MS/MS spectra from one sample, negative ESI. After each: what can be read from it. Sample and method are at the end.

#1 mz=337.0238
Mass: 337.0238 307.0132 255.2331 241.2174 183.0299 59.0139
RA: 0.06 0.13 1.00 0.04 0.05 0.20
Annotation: By mass alone: 59.0139 C2H3O2-. No formula scored well. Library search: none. The spectrum may be mixed. RT = 0.9 min CE 77.

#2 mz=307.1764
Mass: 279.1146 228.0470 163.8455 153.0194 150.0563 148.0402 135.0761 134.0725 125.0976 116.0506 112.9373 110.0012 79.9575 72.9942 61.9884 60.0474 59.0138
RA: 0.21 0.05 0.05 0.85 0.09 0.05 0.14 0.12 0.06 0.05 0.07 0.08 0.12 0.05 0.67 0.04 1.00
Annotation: By mass alone: 134.0725 C7H8N3-, 125.0976 C8H13O-, 116.0506 C8H6N-, 59.0138 C2H3O2-. No formula scored well. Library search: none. RT = 1.0 min CE 77.

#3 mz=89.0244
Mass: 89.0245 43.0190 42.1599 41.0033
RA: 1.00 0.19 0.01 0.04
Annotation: The ion is C3H5O3-. Estimated probability 1.00. RT = 1.1 min CE 77.
Annotated peaks: 41.0033 = C2HO-; 43.0190 = C2H3O-; 89.0245 = C3H5O3- precursor

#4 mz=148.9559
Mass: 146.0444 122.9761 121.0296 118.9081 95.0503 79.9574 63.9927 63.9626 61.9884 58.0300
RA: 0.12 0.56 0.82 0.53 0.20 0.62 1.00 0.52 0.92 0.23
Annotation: No formula scored well. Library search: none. RT = 1.2 min CE 77.

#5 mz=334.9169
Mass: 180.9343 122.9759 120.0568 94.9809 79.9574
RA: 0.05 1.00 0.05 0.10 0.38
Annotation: Likely inorganic or metal-containing ion. Estimated probability 0.65. RT = 1.6 min CE 77.

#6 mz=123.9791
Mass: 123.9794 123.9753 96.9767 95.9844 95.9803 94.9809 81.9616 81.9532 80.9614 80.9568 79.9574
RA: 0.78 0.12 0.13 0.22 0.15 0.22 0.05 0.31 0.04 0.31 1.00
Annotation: C2H3O4S-; most likely C2H4O4S as [M-H]-. No structure assigned. What was isolated is the M+1 isotope of that ion. Estimated probability 0.93. RT = 1.7 min CE 77.

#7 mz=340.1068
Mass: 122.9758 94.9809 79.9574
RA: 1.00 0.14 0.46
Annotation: Candidate ion formulas, none certain: C12H22NO8S- (92% of fragment height). Assuming C12H22NO8S-: main product ions: 122.9758 C2H3O4S-, 94.9809 CH3O3S-. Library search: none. RT = 2.0 min CE 77.

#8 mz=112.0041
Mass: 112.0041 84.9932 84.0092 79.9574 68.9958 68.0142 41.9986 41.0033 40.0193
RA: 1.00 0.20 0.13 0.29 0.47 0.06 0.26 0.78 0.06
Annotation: Precursor loses HCN to 84.9932, CO to 84.0092. By mass alone: 84.0092 C3H2NO2-, 68.0142 C3H2NO-, 41.0033 C2HO-, 40.0193 C2H2N-. No formula scored well. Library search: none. RT = 2.7 min CE 77.

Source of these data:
Source: Mus musculus
MS platform: Thermo orbitrap exploris 240
Preparation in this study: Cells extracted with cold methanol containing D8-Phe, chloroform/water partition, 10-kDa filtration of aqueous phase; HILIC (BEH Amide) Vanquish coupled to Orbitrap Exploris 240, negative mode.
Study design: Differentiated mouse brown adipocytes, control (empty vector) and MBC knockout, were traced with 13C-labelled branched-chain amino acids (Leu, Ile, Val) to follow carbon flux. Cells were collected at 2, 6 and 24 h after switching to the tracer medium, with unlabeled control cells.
Material: differentiated brown adipocytes
Treatment: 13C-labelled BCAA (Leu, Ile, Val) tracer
Genotype: control (empty vector)
Time: 24 h
Study: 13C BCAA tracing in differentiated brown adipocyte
